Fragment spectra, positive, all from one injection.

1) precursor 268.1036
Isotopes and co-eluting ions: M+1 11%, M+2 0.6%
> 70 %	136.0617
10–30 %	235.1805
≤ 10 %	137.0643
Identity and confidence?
[M+H]+ of C10H13N5O4; a weak lead is Adenosine, Nc1ncnc2c1ncn2C1OC(CO)C(O)C1O or something close to it. Estimated probability 0.57. Elutes at 10.4 min. Collision energy 35.
Ranked candidates for C10H13N5O4 [M+H]+: Adenosine, Nc1ncnc2c1ncn2C1OC(CO)C(O)C1O, p=26% | other, p=74%
Annotated peaks: 136.0617 C5H6N5+

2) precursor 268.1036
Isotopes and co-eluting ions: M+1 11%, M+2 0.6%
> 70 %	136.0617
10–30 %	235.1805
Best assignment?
[M+H]+ of C10H13N5O4; a weak lead is Adenosine, Nc1ncnc2c1ncn2C1OC(CO)C(O)C1O or something close to it. Estimated probability 0.57. Elutes at 10.4 min. Collision energy 35.
Ranked candidates for C10H13N5O4 [M+H]+: Adenosine, Nc1ncnc2c1ncn2C1OC(CO)C(O)C1O, p=26% | other, p=74%
Annotated peaks: 136.0617 C5H6N5+

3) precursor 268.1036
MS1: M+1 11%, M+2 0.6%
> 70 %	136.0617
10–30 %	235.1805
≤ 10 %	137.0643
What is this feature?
[M+H]+ of C10H13N5O4; a weak lead is Adenosine, Nc1ncnc2c1ncn2C1OC(CO)C(O)C1O or something close to it. Estimated probability 0.57. Elutes at 10.5 min. Collision energy 35.
Ranked candidates for C10H13N5O4 [M+H]+: Adenosine, Nc1ncnc2c1ncn2C1OC(CO)C(O)C1O, p=26% | other, p=74%
Annotated peaks: 136.0617 C5H6N5+

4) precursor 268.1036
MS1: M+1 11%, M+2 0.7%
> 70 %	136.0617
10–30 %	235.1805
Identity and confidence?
[M+H]+ of C10H13N5O4; a weak lead is Adenosine, Nc1ncnc2c1ncn2C1OC(CO)C(O)C1O or something close to it. Estimated probability 0.57. Elutes at 10.5 min. Collision energy 35.
Ranked candidates for C10H13N5O4 [M+H]+: Adenosine, Nc1ncnc2c1ncn2C1OC(CO)C(O)C1O, p=26% | other, p=74%
Annotated peaks: 136.0617 C5H6N5+

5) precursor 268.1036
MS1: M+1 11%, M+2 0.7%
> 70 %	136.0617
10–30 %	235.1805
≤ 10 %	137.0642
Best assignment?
[M+H]+ of C10H13N5O4; a weak lead is Adenosine, Nc1ncnc2c1ncn2C1OC(CO)C(O)C1O or something close to it. Estimated probability 0.57. Elutes at 10.5 min. Collision energy 35.
Ranked candidates for C10H13N5O4 [M+H]+: Adenosine, Nc1ncnc2c1ncn2C1OC(CO)C(O)C1O, p=26% | other, p=74%
Annotated peaks: 136.0617 C5H6N5+

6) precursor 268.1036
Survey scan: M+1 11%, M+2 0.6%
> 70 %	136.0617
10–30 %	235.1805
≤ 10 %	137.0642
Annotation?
[M+H]+ of C10H13N5O4; a weak lead is Adenosine, Nc1ncnc2c1ncn2C1OC(CO)C(O)C1O or something close to it. Estimated probability 0.57. Elutes at 10.5 min. Collision energy 35.
Ranked candidates for C10H13N5O4 [M+H]+: Adenosine, Nc1ncnc2c1ncn2C1OC(CO)C(O)C1O, p=26% | other, p=74%
Annotated peaks: 136.0617 C5H6N5+

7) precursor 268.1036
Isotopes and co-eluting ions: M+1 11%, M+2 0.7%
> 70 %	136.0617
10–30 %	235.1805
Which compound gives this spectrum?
[M+H]+ of C10H13N5O4; a weak lead is Adenosine, Nc1ncnc2c1ncn2C1OC(CO)C(O)C1O or something close to it. Estimated probability 0.57. Elutes at 10.5 min. Collision energy 35.
Ranked candidates for C10H13N5O4 [M+H]+: Adenosine, Nc1ncnc2c1ncn2C1OC(CO)C(O)C1O, p=26% | other, p=74%
Annotated peaks: 136.0617 C5H6N5+

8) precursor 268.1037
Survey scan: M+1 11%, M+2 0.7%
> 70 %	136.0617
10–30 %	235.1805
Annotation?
[M+H]+ of C10H13N5O4; a weak lead is Adenosine, Nc1ncnc2c1ncn2C1OC(CO)C(O)C1O or something close to it. Estimated probability 0.57. Elutes at 10.6 min. Collision energy 35.
Ranked candidates for C10H13N5O4 [M+H]+: Adenosine, Nc1ncnc2c1ncn2C1OC(CO)C(O)C1O, p=26% | other, p=74%
Annotated peaks: 136.0617 C5H6N5+

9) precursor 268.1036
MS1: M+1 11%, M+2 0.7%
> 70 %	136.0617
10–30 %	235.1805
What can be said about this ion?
[M+H]+ of C10H13N5O4; a weak lead is Adenosine, Nc1ncnc2c1ncn2C1OC(CO)C(O)C1O or something close to it. Estimated probability 0.57. Elutes at 10.6 min. Collision energy 35.
Ranked candidates for C10H13N5O4 [M+H]+: Adenosine, Nc1ncnc2c1ncn2C1OC(CO)C(O)C1O, p=26% | other, p=74%
Annotated peaks: 136.0617 C5H6N5+

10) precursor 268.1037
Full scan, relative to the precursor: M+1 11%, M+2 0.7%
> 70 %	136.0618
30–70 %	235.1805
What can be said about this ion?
[M+H]+ of C10H13N5O4; a weak lead is Adenosine, Nc1ncnc2c1ncn2C1OC(CO)C(O)C1O or something close to it. Estimated probability 0.57. Elutes at 10.6 min. Collision energy 35.
Ranked candidates for C10H13N5O4 [M+H]+: Adenosine, Nc1ncnc2c1ncn2C1OC(CO)C(O)C1O, p=26% | other, p=74%
Annotated peaks: 136.0618 C5H6N5+

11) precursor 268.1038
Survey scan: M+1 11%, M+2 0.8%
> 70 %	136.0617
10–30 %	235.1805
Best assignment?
[M+H]+ of C10H13N5O4; a weak lead is Adenosine, Nc1ncnc2c1ncn2C1OC(CO)C(O)C1O or something close to it. Estimated probability 0.57. Elutes at 10.7 min. Collision energy 35.
Ranked candidates for C10H13N5O4 [M+H]+: Adenosine, Nc1ncnc2c1ncn2C1OC(CO)C(O)C1O, p=26% | other, p=74%
Annotated peaks: 136.0617 C5H6N5+

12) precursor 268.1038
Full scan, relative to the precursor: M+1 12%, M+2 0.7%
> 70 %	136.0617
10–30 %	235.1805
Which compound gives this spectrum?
[M+H]+ of C10H13N5O4; a weak lead is Adenosine, Nc1ncnc2c1ncn2C1OC(CO)C(O)C1O or something close to it. Estimated probability 0.57. Elutes at 10.7 min. Collision energy 35.
Ranked candidates for C10H13N5O4 [M+H]+: Adenosine, Nc1ncnc2c1ncn2C1OC(CO)C(O)C1O, p=26% | other, p=74%
Annotated peaks: 136.0617 C5H6N5+

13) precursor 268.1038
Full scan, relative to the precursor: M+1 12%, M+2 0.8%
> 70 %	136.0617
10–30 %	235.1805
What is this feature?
[M+H]+ of C10H13N5O4; a weak lead is Adenosine, Nc1ncnc2c1ncn2C1OC(CO)C(O)C1O or something close to it. Estimated probability 0.57. Elutes at 10.7 min. Collision energy 35.
Ranked candidates for C10H13N5O4 [M+H]+: Adenosine, Nc1ncnc2c1ncn2C1OC(CO)C(O)C1O, p=26% | other, p=74%
Annotated peaks: 136.0617 C5H6N5+

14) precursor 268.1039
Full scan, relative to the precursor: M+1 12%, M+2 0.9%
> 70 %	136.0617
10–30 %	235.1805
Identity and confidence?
[M+H]+ of C10H13N5O4; a weak lead is Adenosine, Nc1ncnc2c1ncn2C1OC(CO)C(O)C1O or something close to it. Estimated probability 0.57. Elutes at 10.8 min. Collision energy 35.
Ranked candidates for C10H13N5O4 [M+H]+: Adenosine, Nc1ncnc2c1ncn2C1OC(CO)C(O)C1O, p=26% | other, p=74%
Annotated peaks: 136.0617 C5H6N5+

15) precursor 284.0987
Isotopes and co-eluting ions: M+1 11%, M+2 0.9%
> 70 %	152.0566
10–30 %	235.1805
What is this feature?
C10H14N5O5+; most likely C10H13N5O5 as [M+H]+. No structure assigned. Class: Purine nucleosides. Estimated probability 0.97. Elutes at 11.0 min. Collision energy 35.
Ranked candidates for C10H13N5O5 [M+H]+: Guanosine, Nc1nc2c(ncn2C2OC(CO)C(O)C2O)c(=O)[nH]1, p=18% | 9-pentofuranosyl-9H-purin-6-amine 1-oxide, N=c1c2ncn(C3OC(CO)C(O)C3O)c2ncn1O, p=6% | Crotonoside, Nc1nc(O)nc2c1ncn2C1OC(CO)C(O)C1O, p=5% | other, p=71%
Annotated peaks: 152.0566 C5H6N5O+

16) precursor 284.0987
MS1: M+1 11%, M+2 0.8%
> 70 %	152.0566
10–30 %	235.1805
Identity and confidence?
C10H14N5O5+; most likely C10H13N5O5 as [M+H]+. No structure assigned. Estimated probability 0.97. Elutes at 11.0 min. Collision energy 35.
Ranked candidates for C10H13N5O5 [M+H]+: Guanosine, Nc1nc2c(ncn2C2OC(CO)C(O)C2O)c(=O)[nH]1, p=18% | 9-pentofuranosyl-9H-purin-6-amine 1-oxide, N=c1c2ncn(C3OC(CO)C(O)C3O)c2ncn1O, p=6% | Crotonoside, Nc1nc(O)nc2c1ncn2C1OC(CO)C(O)C1O, p=5% | other, p=71%
Annotated peaks: 152.0566 C5H6N5O+

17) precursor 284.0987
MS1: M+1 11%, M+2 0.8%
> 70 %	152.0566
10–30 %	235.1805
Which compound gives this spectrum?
C10H14N5O5+; most likely C10H13N5O5 as [M+H]+. No structure assigned. Class: Purine nucleosides. Estimated probability 0.97. Elutes at 11.0 min. Collision energy 35.
Ranked candidates for C10H13N5O5 [M+H]+: Guanosine, Nc1nc2c(ncn2C2OC(CO)C(O)C2O)c(=O)[nH]1, p=18% | 9-pentofuranosyl-9H-purin-6-amine 1-oxide, N=c1c2ncn(C3OC(CO)C(O)C3O)c2ncn1O, p=6% | Crotonoside, Nc1nc(O)nc2c1ncn2C1OC(CO)C(O)C1O, p=5% | other, p=71%
Annotated peaks: 152.0566 C5H6N5O+

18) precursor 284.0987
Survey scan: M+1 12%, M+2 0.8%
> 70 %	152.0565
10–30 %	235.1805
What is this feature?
C10H14N5O5+; most likely C10H13N5O5 as [M+H]+. No structure assigned. Class: Purine nucleosides. Estimated probability 0.97. Elutes at 11.1 min. Collision energy 35.
Ranked candidates for C10H13N5O5 [M+H]+: Guanosine, Nc1nc2c(ncn2C2OC(CO)C(O)C2O)c(=O)[nH]1, p=18% | 9-pentofuranosyl-9H-purin-6-amine 1-oxide, N=c1c2ncn(C3OC(CO)C(O)C3O)c2ncn1O, p=6% | Crotonoside, Nc1nc(O)nc2c1ncn2C1OC(CO)C(O)C1O, p=5% | other, p=71%
Annotated peaks: 152.0565 C5H6N5O+

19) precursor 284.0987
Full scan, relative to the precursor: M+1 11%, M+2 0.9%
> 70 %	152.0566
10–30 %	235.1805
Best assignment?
C10H14N5O5+; most likely C10H13N5O5 as [M+H]+. No structure assigned. Class: Purine nucleosides. Estimated probability 0.97. Elutes at 11.1 min. Collision energy 35.
Ranked candidates for C10H13N5O5 [M+H]+: Guanosine, Nc1nc2c(ncn2C2OC(CO)C(O)C2O)c(=O)[nH]1, p=18% | 9-pentofuranosyl-9H-purin-6-amine 1-oxide, N=c1c2ncn(C3OC(CO)C(O)C3O)c2ncn1O, p=6% | Crotonoside, Nc1nc(O)nc2c1ncn2C1OC(CO)C(O)C1O, p=5% | other, p=71%
Annotated peaks: 152.0566 C5H6N5O+

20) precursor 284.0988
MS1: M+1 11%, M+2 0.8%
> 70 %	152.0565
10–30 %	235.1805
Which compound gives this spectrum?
C10H14N5O5+; most likely C10H13N5O5 as [M+H]+. No structure assigned. Class: Purine nucleosides. Estimated probability 0.97. Elutes at 11.2 min. Collision energy 35.
Ranked candidates for C10H13N5O5 [M+H]+: Guanosine, Nc1nc2c(ncn2C2OC(CO)C(O)C2O)c(=O)[nH]1, p=18% | 9-pentofuranosyl-9H-purin-6-amine 1-oxide, N=c1c2ncn(C3OC(CO)C(O)C3O)c2ncn1O, p=6% | Crotonoside, Nc1nc(O)nc2c1ncn2C1OC(CO)C(O)C1O, p=5% | other, p=71%
Annotated peaks: 152.0565 C5H6N5O+

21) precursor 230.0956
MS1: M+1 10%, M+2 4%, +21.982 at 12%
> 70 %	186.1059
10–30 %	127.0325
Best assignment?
The ion is C9H16N3O2S+. Estimated probability 1.00. Elutes at 13.8 min. Collision energy 35.
Annotated peaks: 186.1059 C8H16N3S+ (loss of CO2) | 127.0325 C5H7N2S+

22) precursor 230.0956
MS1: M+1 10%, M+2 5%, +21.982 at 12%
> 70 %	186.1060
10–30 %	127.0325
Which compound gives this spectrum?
The ion is C9H16N3O2S+. Estimated probability 1.00. Elutes at 13.8 min. Collision energy 35.
Annotated peaks: 186.1060 C8H16N3S+ (loss of CO2) | 127.0325 C5H7N2S+

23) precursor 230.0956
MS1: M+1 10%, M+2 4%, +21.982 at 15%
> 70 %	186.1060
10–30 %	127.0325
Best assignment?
The ion is C9H16N3O2S+. Estimated probability 1.00. Elutes at 13.9 min. Collision energy 35.
Annotated peaks: 186.1060 C8H16N3S+ (loss of CO2) | 127.0325 C5H7N2S+

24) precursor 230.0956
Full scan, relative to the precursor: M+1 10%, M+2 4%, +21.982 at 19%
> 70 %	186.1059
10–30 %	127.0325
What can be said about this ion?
The ion is C9H16N3O2S+. Estimated probability 1.00. Elutes at 13.9 min. Collision energy 35.
Annotated peaks: 186.1059 C8H16N3S+ (loss of CO2) | 127.0325 C5H7N2S+

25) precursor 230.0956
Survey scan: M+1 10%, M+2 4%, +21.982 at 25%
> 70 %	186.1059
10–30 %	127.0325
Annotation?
The ion is C9H16N3O2S+. Estimated probability 1.00. Elutes at 14.0 min. Collision energy 35.
Annotated peaks: 186.1059 C8H16N3S+ (loss of CO2) | 127.0325 C5H7N2S+

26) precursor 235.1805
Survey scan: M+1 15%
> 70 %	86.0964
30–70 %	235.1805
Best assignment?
C14H23N2O+; most likely C14H22N2O as [M+H]+. No structure assigned. A better scan would help confirm this. Estimated probability 0.85. Elutes at 22.4 min. Collision energy 35.
Annotated peaks: 235.1805 C14H23N2O+ (precursor) | 86.0964 C5H12N+

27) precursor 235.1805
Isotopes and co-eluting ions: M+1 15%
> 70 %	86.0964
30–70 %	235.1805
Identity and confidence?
C14H23N2O+; most likely C14H22N2O as [M+H]+. No structure assigned. A better scan would help confirm this. Estimated probability 0.86. Elutes at 22.9 min. Collision energy 35.
Annotated peaks: 235.1805 C14H23N2O+ (precursor) | 86.0964 C5H12N+

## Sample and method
Study organism: Synechocystis sp. PCC 6803
Mass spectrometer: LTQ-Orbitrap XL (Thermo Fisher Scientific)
This injection: strain: PCC 6803; organism: Synechocystis sp. PCC 6803
Title: Synechocystis sp. metabolite analysis
